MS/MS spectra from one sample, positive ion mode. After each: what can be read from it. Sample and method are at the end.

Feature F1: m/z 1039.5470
strong (>30%): 423.3626 [C30H47O+]
medium (5-30%): 127.0398 [C6H7O3+] 141.0182 [C6H5O4+] 145.0498 [C6H9O4+] 147.0656 [C6H11O4+] 203.1800 [C15H23+] 217.1965 [C16H25+] 405.3517 [C30H45+] 406.3552 424.3658 425.3707 441.3744 [C30H49O2+] 567.4021 568.4031 581.3823 [C36H53O6+]
weak (<5%): 177.1673 599.3883 600.4009
Call: [M+H]+ of C53H82O20; probably 3-Rha(1-2)Ara(1-2)GluA-22-DDMP Soyasaponenol B (NMR), CC1=C(O)C(=O)CC(OC2CC(C)(C)CC3C4=CCC5C6(C)CCC(OC7OC(C(=O)O)C(O)C(O)C7OC7OCC(O)C(O)C7OC7OC(C)C(O)C(O)C7O)C(C)(CO)C6CCC5(C)C4(C)CCC23C)O1 or a near isomer. RT 344 s.
Structure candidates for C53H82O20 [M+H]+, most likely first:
- 3-Rha(1-2)Ara(1-2)GluA-22-DDMP Soyasaponenol B (NMR), CC1=C(O)C(=O)CC(OC2CC(C)(C)CC3C4=CCC5C6(C)CCC(OC7OC(C(=O)O)C(O)C(O)C7OC7OCC(O)C(O)C7OC7OC(C)C(O)C(O)C7O)C(C)(CO)C6CCC5(C)C4(C)CCC23C)O1 0.80
- not listed 0.20

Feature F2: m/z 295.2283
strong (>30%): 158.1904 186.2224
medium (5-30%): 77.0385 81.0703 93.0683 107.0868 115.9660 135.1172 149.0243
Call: Tentative composition C18H31O3+. This scan alone may not settle the call. Some main peaks are unassigned, so the spectrum may be mixed. RT 402 s.

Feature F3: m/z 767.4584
strong (>30%): 141.0183 [C6H5O4+] 423.3624 [C30H47O+] 424.3654 441.3716 [C30H49O2+]
medium (5-30%): 159.0292 [C6H7O5+] 177.1640 [C13H21+] 189.1643 [C14H21+] 203.1804 [C15H23+] 215.1801 [C16H23+] 217.1959 [C16H25+] 219.1745 [C15H23O+] 221.1883 229.1952 [C17H25+] 233.1906 [C16H25O+] 247.2074 [C17H27O+] 405.3522 [C30H45+] 442.3761 599.3943 [C36H55O7+]
Call: [M+H]+ of C41H66O13; probably Soyasaponin IV, CC1(C)CC(O)C2(C)CCC3(C)C(=CCC4C5(C)CCC(OC6OC(C(=O)O)C(O)C(O)C6OC6OCC(O)C(O)C6O)C(C)(CO)C5CCC43C)C2C1 or a near isomer. RT 329 s.
Structure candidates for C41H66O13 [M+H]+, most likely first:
- Soyasaponin IV, CC1(C)CC(O)C2(C)CCC3(C)C(=CCC4C5(C)CCC(OC6OC(C(=O)O)C(O)C(O)C6OC6OCC(O)C(O)C6O)C(C)(CO)C5CCC43C)C2C1 0.31
- CC1(C)CC(O)C2(C)CCC3(C)C(=CCC4C5(C)CCC(OC6OC(C(=O)O)C(O)C(O)C6OC6OC(CO)C(O)C6O)C(C)(CO)C5CCC43C)C2C1 0.05
- not listed 0.64

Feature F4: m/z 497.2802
strong (>30%): 441.2182 [C24H35NaO4P+] 497.2798 [C28H43NaO4P+ (precursor)]
medium (5-30%): 385.1567 [C20H27NaO4P+] 442.2226 443.2171
Call: Tentatively bis(2,4-ditert-butylphenyl) hydrogen phosphate, CC(C)(C)c1ccc(OP(=O)(O)Oc2ccc(C(C)(C)C)cc2C(C)(C)C)c(C(C)(C)C)c1 (C28H43O4P, [M+Na]+). Another ion of the same compound would help confirm this. RT 495 s.

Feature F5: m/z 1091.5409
strong (>30%): 1091.5411 [C54H84NaO21+ (precursor)]
medium (5-30%): 145.0497 [C6H9O4+] 507.1319
weak (<5%): 85.0280 [C4H5O2+] 127.0379 129.0545 [C6H9O3+] 147.0647 [C6H11O4+] 177.1649 [C13H21+] 331.1013 423.3577 424.3625 508.1397 652.2933 944.9863 963.4866 [C46H75O21+] 964.4690 979.4530 981.4810
Call: [M+Na]+ of C54H84O21; a weak lead is Soyasaponin bg, CC1=C(O)C(=O)CC(OC2CC(C)(C)CC3C4=CCC5C6(C)CCC(OC7OC(C(=O)O)C(O)C(O)C7OC7OC(CO)C(O)C(O)C7OC7OC(C)C(O)C(O)C7O)C(C)(CO)C6CCC5(C)C4(C)CCC23C)O1 or something close to it. This scan alone may not settle the call. RT 335 s.
Structure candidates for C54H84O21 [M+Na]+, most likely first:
- Soyasaponin bg, CC1=C(O)C(=O)CC(OC2CC(C)(C)CC3C4=CCC5C6(C)CCC(OC7OC(C(=O)O)C(O)C(O)C7OC7OC(CO)C(O)C(O)C7OC7OC(C)C(O)C(O)C7O)C(C)(CO)C6CCC5(C)C4(C)CCC23C)O1 0.68
- not listed 0.32

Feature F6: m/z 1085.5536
strong (>30%): 145.0500 [C6H9O4+] 423.3630 [C30H47O+] 424.3658
medium (5-30%): 127.0391 [C6H7O3+] 141.0180 [C6H5O4+] 163.0597 [C6H11O5+] 177.1646 [C13H21+] 189.1654 203.1806 [C15H23+] 205.1612 217.1967 [C16H25+] 365.3167 405.3569 [C23H49O5+] 406.3542 567.3992 568.4048 581.3835 600.3937
Call: [M+H]+ of C54H84O22; a weak lead is CC1=C(O)C(=O)CC(OC2CC(C)(C)CC3C4=CCC5C6(C)CCC(OC7OC(C(=O)O)C(O)C(O)C7OC7OC(CO)C(O)C(O)C7OC7OC(CO)C(O)C(O)C7O)C(C)(CO)C6CCC5(C)C4(C)CCC23C)O1 or something close to it. Likely class: Prenol lipids. RT 332 s.
Structure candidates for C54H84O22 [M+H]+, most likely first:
- CC1=C(O)C(=O)CC(OC2CC(C)(C)CC3C4=CCC5C6(C)CCC(OC7OC(C(=O)O)C(O)C(O)C7OC7OC(CO)C(O)C(O)C7OC7OC(CO)C(O)C(O)C7O)C(C)(CO)C6CCC5(C)C4(C)CCC23C)O1 0.69
- CC1=C(O)C(=O)CC(OC23CCC(C)(C)CC2C2=CCC4C5(C)CCC(OC6OC(C(=O)O)C(O)C(O)C6OC6OC(CO)C(O)C(O)C6OC6OC(CO)C(O)C(O)C6O)C(C)(CO)C5CCC4(C)C2(C)CC3C)O1 0.07
- not listed 0.24

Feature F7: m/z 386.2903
strong (>30%): 95.0860 [C7H11+] 109.1014 [C8H13+] 183.1746 [C12H23O+] 386.2901 [C21H40NO5+ (precursor)]
medium (5-30%): 81.0707 [C6H9+] 83.0861 [C6H11+] 85.0288 [C4H5O2+] 97.1016 [C7H13+] 123.1172 [C9H15+] 144.1020 [C7H14NO2+] 165.1639 [C12H21+]
weak (<5%): 67.0542 [C5H7+] 96.0894 110.1056 145.0494 [C6H9O4+] 166.1678 184.1783 327.2154
Call: C21H40NO5+; most likely C21H39NO5 as [M+H]+. No structure assigned. RT 319 s.

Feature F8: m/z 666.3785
strong (>30%): 122.0604 [C7H8NO+] 174.0587 [C7H12NO2S+] 189.0691 [C7H13N2O2S+] 191.0855 282.2802 [C18H36NO+] 323.1063 349.0866
medium (5-30%): 128.0537 [C6H10NS+] 160.0428 [C6H10NO2S+] 175.0597 217.0620 [C11H9N2O3+] 235.0748 275.0665 [C13H11N2O5+] 283.2829 350.0868 386.3055 [C25H40NO2+] 604.3777 [C33H54N3O5S+] 622.0265
Call: Tentative composition C34H56N3O8S+. RT 369 s.

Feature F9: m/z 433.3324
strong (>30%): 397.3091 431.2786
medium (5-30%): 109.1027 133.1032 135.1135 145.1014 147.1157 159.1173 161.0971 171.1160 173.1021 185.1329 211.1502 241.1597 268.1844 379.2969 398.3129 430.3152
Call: Tentative composition C27H45O4+. Some main peaks are unassigned, so the spectrum may be mixed. RT 312 s.

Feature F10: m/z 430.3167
strong (>30%): 97.0658 [C6H9O+] 397.3073 430.3156 [C23H44NO6+ (precursor)]
medium (5-30%): 95.0867 [C7H11+] 109.1032 121.1012 [C9H13+] 133.1018 [C10H13+] 135.1168 [C10H15+] 141.1293 145.1014 [C11H13+] 149.1331 [C11H17+] 159.1175 [C12H15+] 161.1322 [C12H17+] 177.1261 191.1808 [C14H23+] 209.1903 [C14H25O+] 353.2314 [C20H33O5+] 428.3019
Call: Ion formula C23H44NO6+; adduct and structure open. This scan alone may not settle the call. RT 305 s.

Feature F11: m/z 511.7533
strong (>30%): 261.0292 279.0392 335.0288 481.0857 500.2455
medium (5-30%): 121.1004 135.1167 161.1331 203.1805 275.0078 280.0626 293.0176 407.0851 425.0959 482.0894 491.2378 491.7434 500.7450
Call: Small ions: 161.1331 C12H17+, 135.1167 C10H15+. Formula: undetermined. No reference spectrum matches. RT 318 s.

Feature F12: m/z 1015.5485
strong (>30%): 423.3620 [C30H47O+] 424.3664
medium (5-30%): 129.0545 [C6H9O3+] 141.0191 [C6H5O4+] 147.0673 177.1663 203.1797 [C15H23+] 217.1971 405.3510 [C30H45+] 406.3539 425.3742 441.3739 [C30H49O2+] 511.3810 [C33H51O4+] 581.3895 [C29H57O11+] 599.3944 [C36H55O7+]
weak (<5%): 159.0294 [C6H7O5+] 201.1650 [C15H21+] 365.3201 [C27H41+]
Call: C51H83O20+; most likely C51H82O20 as [M+H]+. No structure assigned. RT 322 s.

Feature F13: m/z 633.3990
strong (>30%): 191.1800 [C14H23+] 203.1793 [C15H23+] 249.1852 [C16H25O2+] 439.3564 [C30H47O2+]
medium (5-30%): 135.1165 [C10H15+] 149.1339 189.1647 [C14H21+] 192.1836 201.1636 [C15H21+] 204.1824 205.1945 [C15H25+] 217.1950 [C16H25+] 221.1895 [C15H25O+] 235.1697 [C15H23O2+] 393.3529 [C29H45+] 440.3613
weak (<5%): 175.1487 [C13H19+] 231.2081
Call: [M+H]+ of C36H56O9; probably Calenduloside E, CC1(C)CCC2(C(=O)O)CCC3(C)C(=CCC4C5(C)CCC(OC6OC(C(=O)O)C(O)C(O)C6O)C(C)(C)C5CCC43C)C2C1 or a near isomer. RT 300 s.
Structure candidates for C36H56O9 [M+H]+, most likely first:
- Calenduloside E, CC1(C)CCC2(C(=O)O)CCC3(C)C(=CCC4C5(C)CCC(OC6OC(C(=O)O)C(O)C(O)C6O)C(C)(C)C5CCC43C)C2C1 0.79
- CC1CCC2(C(=O)O)CCC3(C)C(=CCC4C5(C)CCC(OC(=O)C(O)C(O)C(O)C(O)C=O)C(C)(C)C5CCC43C)C2C1C 0.04
- not listed 0.17

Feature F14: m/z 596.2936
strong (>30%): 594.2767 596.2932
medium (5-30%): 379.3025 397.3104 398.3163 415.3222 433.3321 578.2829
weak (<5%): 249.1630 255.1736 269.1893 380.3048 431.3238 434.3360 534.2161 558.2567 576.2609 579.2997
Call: Tentative composition C26H46NO14+. This scan alone may not settle the call. RT 309 s.

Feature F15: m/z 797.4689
strong (>30%): 141.0186 [C6H5O4+] 423.3620 [C30H47O+] 424.3652 441.3724 [C30H49O2+]
medium (5-30%): 159.0292 [C6H7O5+] 163.0609 [C6H11O5+] 177.1641 [C13H21+] 191.1792 [C14H23+] 203.1799 [C15H23+] 207.1742 [C14H23O+] 217.1962 [C16H25+] 219.1750 [C15H23O+] 221.1897 [C15H25O+] 233.1894 [C16H25O+] 247.2057 [C17H27O+] 405.3537 [C30H45+] 442.3766 599.3954 [C36H55O7+]
Call: [M+H]+ of C42H68O14; a weak lead is Soyasaponin III, CC1(C)CC(O)C2(C)CCC3(C)C(=CCC4C5(C)CCC(OC6OC(C(=O)O)C(O)C(O)C6OC6OC(CO)C(O)C(O)C6O)C(C)(CO)C5CCC43C)C2C1 or something close to it. RT 326 s.
Structure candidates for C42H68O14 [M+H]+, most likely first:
- Soyasaponin III, CC1(C)CC(O)C2(C)CCC3(C)C(=CCC4C5(C)CCC(OC6OC(C(=O)O)C(O)C(O)C6OC6OC(CO)C(O)C(O)C6O)C(C)(CO)C5CCC43C)C2C1 0.69
- CC1(C)CC2C3=CCC4C5(C)CCC(OC6OC(C(=O)O)C(O)C(O)C6OC6OC(CO)C(O)C(O)C6O)C(C)(CO)C5CCC4(C)C3(C)CCC2(C)CC1O 0.07
- not listed 0.24

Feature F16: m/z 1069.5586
strong (>30%): 423.3626 [C30H47O+] 424.3661
medium (5-30%): 127.0395 [C6H7O3+] 141.0183 [C6H5O4+] 145.0500 [C6H9O4+] 147.0651 [C6H11O4+] 203.1795 [C15H23+] 205.1594 [C14H21O+] 217.1954 [C16H25+] 365.3221 [C27H41+] 405.3518 [C30H45+] 406.3543 567.4039 568.4085 581.3853 599.3945 [C36H55O7+]
weak (<5%): 201.1647 [C15H21+] 425.3709
Call: [M+H]+ of C54H84O21; probably Soyasaponin bg, CC1=C(O)C(=O)CC(OC2CC(C)(C)CC3C4=CCC5C6(C)CCC(OC7OC(C(=O)O)C(O)C(O)C7OC7OC(CO)C(O)C(O)C7OC7OC(C)C(O)C(O)C7O)C(C)(CO)C6CCC5(C)C4(C)CCC23C)O1 or a near isomer. RT 335 s.
Structure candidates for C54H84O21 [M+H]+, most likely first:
- Soyasaponin bg, CC1=C(O)C(=O)CC(OC2CC(C)(C)CC3C4=CCC5C6(C)CCC(OC7OC(C(=O)O)C(O)C(O)C7OC7OC(CO)C(O)C(O)C7OC7OC(C)C(O)C(O)C7O)C(C)(CO)C6CCC5(C)C4(C)CCC23C)O1 0.72
- not listed 0.28

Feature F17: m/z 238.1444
strong (>30%): 178.1228 [C11H16NO+]
medium (5-30%): 109.0664 119.0854 [C9H11+] 136.1121 [C9H14N+] 148.0755 [C9H10NO+] 150.1297 179.1263 238.1454 [C13H20NO3+ (precursor)]
weak (<5%): 162.0910 [C10H12NO+]
Call: C13H20NO3+; most likely C13H19NO3 as [M+H]+. No structure assigned. RT 302 s.

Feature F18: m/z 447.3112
strong (>30%): 145.1013 [C11H13+] 267.1721 268.1823 [C19H24O+•] 393.2793 [C27H37O2+] 411.2879 412.2919
medium (5-30%): 143.0863 [C11H11+] 157.1030 159.1179 [C12H15+] 171.1166 [C13H15+] 173.1331 [C13H17+] 209.1340 [C16H17+] 227.1439 [C16H19O+] 241.1581 [C17H21O+] 253.1604 269.1886 353.2462 365.2833 [C26H37O+]
Call: Ion formula C27H43O5+; adduct and structure open. RT 306 s.

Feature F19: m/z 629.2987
strong (>30%): 313.1552 [C18H21N2O3+]
medium (5-30%): 165.0908 [C10H13O2+] 243.1170 [C19H15+] 285.1192 [C11H17N4O5+] 314.1583 315.1608 317.1468 [C12H21N4O6+]
weak (<5%): 492.2159
Call: Tentative composition C35H41N4O7+. RT 370 s.

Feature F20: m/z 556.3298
strong (>30%): 377.2845 [C27H37O+] 502.2978 [C29H44NO4S+] 503.3016
medium (5-30%): 145.1001 147.1151 159.1153 199.1490 [C15H19+] 213.1644 [C16H21+] 227.1775 253.1962 [C19H25+] 267.2100 [C20H27+] 279.2112 [C21H27+] 321.2596 349.2904 [C26H37+] 378.2878 395.2966 504.2971 520.3096 [C29H46NO5S+]
Call: C29H50NO7S+; most likely C29H49NO7S as [M+H]+. No structure assigned. RT 302 s.
Structure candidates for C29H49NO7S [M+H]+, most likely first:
- CC(=CCCC(C)C1CCC2C3C(O)CC4CC(O)CCC4(C)C3CC(O)C12C)C(=O)NCCS(=O)(=O)O (in silico) 0.12
- not listed 0.88

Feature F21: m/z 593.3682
strong (>30%): 381.3153 [C27H41O+] 382.3191 399.3260 [C27H43O2+] 417.3354 [C27H45O3+]
medium (5-30%): 145.1018 [C11H13+] 161.0959 [C11H13O+] 173.0952 175.1112 [C12H15O+] 215.1440 [C15H19O+] 227.1427 [C16H19O+] 229.1596 [C16H21O+] 241.1579 255.1747 [C18H23O+] 257.2253 269.1902 [C19H25O+] 363.3049 [C27H39+] 400.3293 418.3388
Call: C33H53O9+; most likely C33H52O9 as [M+H]+. No structure assigned. RT 358 s.

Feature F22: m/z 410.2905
strong (>30%): 189.1642 [C14H21+] 410.2897 [C23H40NO5+ (precursor)]
medium (5-30%): 85.0291 [C4H5O2+] 91.0548 [C7H7+] 93.0707 [C7H9+] 95.0858 [C7H11+] 107.0866 [C8H11+] 109.1015 [C8H13+] 119.0860 [C9H11+] 121.1001 133.1014 [C10H13+] 144.1024 [C7H14NO2+] 147.1171 [C11H15+] 163.1491 [C12H19+] 190.1691 207.1756 [C14H23O+]
weak (<5%): 67.0546 [C5H7+] 161.1343
Call: C23H40NO5+; most likely C23H39NO5 as [M+H]+. No structure assigned. RT 324 s.

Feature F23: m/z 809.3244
strong (>30%): 299.1399 [C17H19N2O3+] 443.1857 461.1936 [C23H29N2O8+] 647.2711 809.3228 [C40H49N4O14+ (precursor)]
medium (5-30%): 205.0954 241.1351 [C15H17N2O+] 283.1129 300.1418 301.1202 [C16H17N2O4+] 327.1353 [C18H19N2O4+] 383.1617 [C21H23N2O5+] 441.1682 444.1849 462.1982 603.2147 [C24H35N4O14+] 604.2204 [C33H34NO10+] 648.2714 [C38H38N3O7+]
Call: Tentative composition C40H49N4O14+. RT 303 s.

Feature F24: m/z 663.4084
strong (>30%): 313.1553 487.3765 [C29H52NaO4+] 488.3797 661.2861
medium (5-30%): 122.0600 174.0578 189.0678 191.0844 255.1118 282.2813 300.1486 314.1561 323.1072 349.0825 455.1803 457.1999 622.0278 663.4059 [C35H60NaO10+ (precursor)]
Call: C35H60NaO10+; most likely C35H60O10 as [M+Na]+. No structure assigned. This scan alone may not settle the call. RT 367 s.

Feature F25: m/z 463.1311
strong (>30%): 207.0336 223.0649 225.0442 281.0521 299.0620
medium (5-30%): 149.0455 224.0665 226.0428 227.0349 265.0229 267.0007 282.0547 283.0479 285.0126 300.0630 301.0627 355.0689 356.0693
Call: Formula: undetermined. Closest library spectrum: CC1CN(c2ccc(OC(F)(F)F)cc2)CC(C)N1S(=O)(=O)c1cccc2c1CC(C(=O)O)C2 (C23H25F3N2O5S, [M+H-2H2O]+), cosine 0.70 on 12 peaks; too weak to name it. RT 464 s.

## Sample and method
Species: Acinonyx jubatus
Mass spectrometer: maXis
Material: feces
Health: healthy
Treatment: Special Beef diet
Study: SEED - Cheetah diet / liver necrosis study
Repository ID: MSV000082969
